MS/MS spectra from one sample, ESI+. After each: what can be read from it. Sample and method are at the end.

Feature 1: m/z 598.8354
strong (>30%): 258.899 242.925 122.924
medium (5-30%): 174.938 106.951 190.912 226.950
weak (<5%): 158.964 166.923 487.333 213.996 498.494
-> Likely inorganic or metal-containing ion. Eluted at 108 s.

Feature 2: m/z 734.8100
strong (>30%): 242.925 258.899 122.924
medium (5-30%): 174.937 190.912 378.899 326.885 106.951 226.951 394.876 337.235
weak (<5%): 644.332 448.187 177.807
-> Likely salt cluster ion: C10O10F15Na4K2+. Eluted at 108 s.

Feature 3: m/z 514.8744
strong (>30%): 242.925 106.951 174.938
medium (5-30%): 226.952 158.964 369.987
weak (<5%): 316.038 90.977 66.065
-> Likely inorganic or metal-containing ion. Eluted at 108 s.

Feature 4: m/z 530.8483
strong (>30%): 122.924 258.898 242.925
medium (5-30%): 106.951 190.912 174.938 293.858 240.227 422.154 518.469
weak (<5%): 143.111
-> Likely inorganic or metal-containing ion. Eluted at 108 s.

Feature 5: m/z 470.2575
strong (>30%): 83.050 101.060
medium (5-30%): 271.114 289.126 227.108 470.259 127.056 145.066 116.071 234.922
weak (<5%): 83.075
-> By mass alone: 116.071 C5H10NO2+, 101.060 C5H9O2+, 83.050 C5H7O+. Eluted at 114 s.

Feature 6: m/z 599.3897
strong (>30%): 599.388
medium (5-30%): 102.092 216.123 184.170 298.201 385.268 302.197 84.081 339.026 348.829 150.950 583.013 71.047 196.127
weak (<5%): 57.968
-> By mass alone: 102.092 C5H12NO+, 84.081 C5H10N+. Often a marker: 84.081 (lysine or pipecolate immonium); isomers are possible. Eluted at 116 s.

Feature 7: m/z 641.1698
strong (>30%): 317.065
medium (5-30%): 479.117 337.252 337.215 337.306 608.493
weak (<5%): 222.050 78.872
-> Ion formula probably C28H33O17+. Eluted at 117 s.
Ranked candidates for C28H32O17 [M+H]+: COc1c(-c2ccc(OC3OC(CO)C(O)C(O)C3O)c(O)c2)oc2cc(OC3OC(CO)C(O)C(O)C3O)cc(O)c2c1=O: 12% | COc1cc(-c2oc3cc(OC4OC(COC5OC(CO)C(O)C(O)C5O)C(O)C(O)C4O)cc(O)c3c(=O)c2O)ccc1O: 3% | not listed: 85%
Peak formulas, by exact mass: m/z 479.117 C22H23O12+ | m/z 317.065 C16H13O7+

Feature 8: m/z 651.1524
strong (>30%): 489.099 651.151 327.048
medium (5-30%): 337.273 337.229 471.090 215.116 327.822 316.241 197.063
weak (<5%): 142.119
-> Ion formula probably C27H32NaO17+. Eluted at 188 s.
Peak formulas, by exact mass: m/z 651.151 precursor | m/z 489.099 C21H22NaO12+ | m/z 471.090 C21H20NaO11+ | m/z 327.048 C15H12NaO7+

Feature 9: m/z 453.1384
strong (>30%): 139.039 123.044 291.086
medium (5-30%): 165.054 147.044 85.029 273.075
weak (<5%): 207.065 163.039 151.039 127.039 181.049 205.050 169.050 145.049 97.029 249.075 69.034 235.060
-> Tentatively Catechin 7-O-glucopyranoside, OCC1OC(Oc2cc(O)c3c(c2)OC(c2ccc(O)c(O)c2)C(O)C3)C(O)C(O)C1O or a related isomer (C21H24O11, [M+H]+). Eluted at 212 s.
Ranked candidates for C21H24O11 [M+H]+: Catechin 7-O-glucopyranoside, OCC1OC(Oc2cc(O)c3c(c2)OC(c2ccc(O)c(O)c2)C(O)C3)C(O)C(O)C1O: 50% | Catechin-5-O-glucoside, OCC1OC(Oc2cc(O)cc3c2CC(O)C(c2ccc(O)c(O)c2)O3)C(O)C(O)C1O: 17% | Catechin 4'-O-glucopyranoside, OCC1OC(Oc2ccc(C3Oc4cc(O)cc(O)c4CC3O)cc2O)C(O)C(O)C1O: 7% | Catechin 3'-glucoside, OCC1OC(Oc2cc(C3Oc4cc(O)cc(O)c4CC3O)ccc2O)C(O)C(O)C1O: 5% | not listed: 21%
Peak formulas, by exact mass: m/z 291.086 C15H15O6+ | m/z 273.075 C15H13O5+ | m/z 207.065 C11H11O4+ | m/z 165.054 C9H9O3+ | m/z 163.039 C9H7O3+ | m/z 147.044 C9H7O2+ | m/z 139.039 C7H7O3+ | m/z 123.044 C7H7O2+ | m/z 85.029 C4H5O2+

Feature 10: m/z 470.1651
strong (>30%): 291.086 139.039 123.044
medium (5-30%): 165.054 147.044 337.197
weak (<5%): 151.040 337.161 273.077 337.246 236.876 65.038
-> Tentatively Catechin 7-O-glucopyranoside, OCC1OC(Oc2cc(O)c3c(c2)OC(c2ccc(O)c(O)c2)C(O)C3)C(O)C(O)C1O or a related isomer (C21H24O11, [M+NH4]+). Eluted at 212 s.
Ranked candidates for C21H24O11 [M+NH4]+: Catechin 7-O-glucopyranoside, OCC1OC(Oc2cc(O)c3c(c2)OC(c2ccc(O)c(O)c2)C(O)C3)C(O)C(O)C1O: 38% | Catechin 3-O-glucose, OCC1OC(OC2Cc3c(O)cc(O)cc3OC2c2ccc(O)c(O)c2)C(O)C(O)C1O: 11% | Catechin-5-O-glucoside, OCC1OC(Oc2cc(O)cc3c2CC(O)C(c2ccc(O)c(O)c2)O3)C(O)C(O)C1O: 10% | Catechin 3'-glucoside, OCC1OC(Oc2cc(C3Oc4cc(O)cc(O)c4CC3O)ccc2O)C(O)C(O)C1O: 4% | Catechin 4'-O-glucopyranoside, OCC1OC(Oc2ccc(C3Oc4cc(O)cc(O)c4CC3O)cc2O)C(O)C(O)C1O: 4% | not listed: 33%
Peak formulas, by exact mass: m/z 291.086 C15H15O6+ | m/z 165.054 C9H9O3+ | m/z 151.040 C8H7O3+ | m/z 147.044 C9H7O2+ | m/z 139.039 C7H7O3+ | m/z 123.044 C7H7O2+

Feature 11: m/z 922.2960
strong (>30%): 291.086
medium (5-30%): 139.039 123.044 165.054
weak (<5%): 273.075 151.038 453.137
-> C42H52NO22+; most likely C21H24O11 as [2M+NH4]+. No structure assigned. Another ion of the same compound would help confirm this. Eluted at 213 s.
Peak formulas, by exact mass: m/z 291.086 C15H15O6+ | m/z 165.054 C9H9O3+ | m/z 139.039 C7H7O3+ | m/z 123.044 C7H7O2+

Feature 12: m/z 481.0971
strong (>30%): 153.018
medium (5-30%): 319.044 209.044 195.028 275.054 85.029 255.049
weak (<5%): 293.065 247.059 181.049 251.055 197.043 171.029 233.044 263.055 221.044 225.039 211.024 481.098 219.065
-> Tentatively 11-o-Galloylbergenin, COc1c(O)cc2c(c1O)C1OC(COC(=O)c3cc(O)c(O)c(O)c3)C(O)C(O)C1OC2=O or a related isomer (C21H20O13, [M+H]+). Eluted at 229 s.
Ranked candidates for C21H20O13 [M+H]+: 11-o-Galloylbergenin, COc1c(O)cc2c(c1O)C1OC(COC(=O)c3cc(O)c(O)c(O)c3)C(O)C(O)C1OC2=O: 29% | O=C1C(=O)C(c2cc(O)c(O)c(OC3OC(CO)C(O)C(O)C3O)c2)Oc2cc(O)cc(O)c21: 7% | not listed: 64%
Peak formulas, by exact mass: m/z 481.098 precursor | m/z 319.044 C15H11O8+ | m/z 275.054 C14H11O6+ | m/z 209.044 C10H9O5+ | m/z 195.028 C9H7O5+ | m/z 153.018 C7H5O4+ | m/z 85.029 C4H5O2+

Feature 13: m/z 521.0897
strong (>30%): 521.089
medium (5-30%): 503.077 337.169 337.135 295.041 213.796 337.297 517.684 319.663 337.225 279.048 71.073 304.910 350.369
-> Ion formula probably C21H22NaO14+. Another ion of the same compound would help confirm this. Eluted at 230 s.

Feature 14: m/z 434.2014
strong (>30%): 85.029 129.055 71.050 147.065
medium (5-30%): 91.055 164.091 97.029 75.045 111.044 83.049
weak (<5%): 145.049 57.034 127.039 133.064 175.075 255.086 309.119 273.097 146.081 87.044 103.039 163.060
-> Tentatively CC1OC(OC2C(OCc3ccccc3)OC(CO)C(O)C2O)C(O)C(O)C1O or a related isomer (C19H28O10, [M+NH4]+). Class: Organooxygen compounds. Eluted at 233 s.
Ranked candidates for C19H28O10 [M+NH4]+: hydrangeifolin I, CC1OC(OCC2OC(OCc3ccccc3)C(O)C(O)C2O)C(O)C(O)C1O: 15% | CC1OC(OC2C(OCc3ccccc3)OC(CO)C(O)C2O)C(O)C(O)C1O: 12% | not listed: 73%
Peak formulas, by exact mass: m/z 164.091 C6H14NO4+ | m/z 147.065 C6H11O4+ | m/z 145.049 C6H9O4+ | m/z 129.055 C6H9O3+ | m/z 127.039 C6H7O3+ | m/z 111.044 C6H7O2+ | m/z 97.029 C5H5O2+ | m/z 91.055 C7H7+ | m/z 85.029 C4H5O2+ | m/z 83.049 C5H7O+ | m/z 75.045 C3H7O2+ | m/z 71.050 C4H7O+ | m/z 57.034 C3H5O+

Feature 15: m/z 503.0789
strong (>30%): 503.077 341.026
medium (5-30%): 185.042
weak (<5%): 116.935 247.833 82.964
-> C21H20NaO13+; most likely C21H20O13 as [M+Na]+. No structure assigned. Eluted at 237 s.
Ranked candidates for C21H20O13 [M+Na]+: Myricetin-3-O-galactoside, O=c1c(OC2OC(CO)C(O)C(O)C2O)c(-c2cc(O)c(O)c(O)c2)oc2cc(O)cc(O)c12: 41% | not listed: 59%
Peak formulas, by exact mass: m/z 503.077 precursor | m/z 341.026 C15H10NaO8+ | m/z 185.042 C6H10NaO5+

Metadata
Organism: Saxifraga stolonifera
MS platform: Orbitrap Fusion
Material: stem
Setting: botanical garden, adult live plants
Dataset: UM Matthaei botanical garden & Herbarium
Tags: Plant peptides
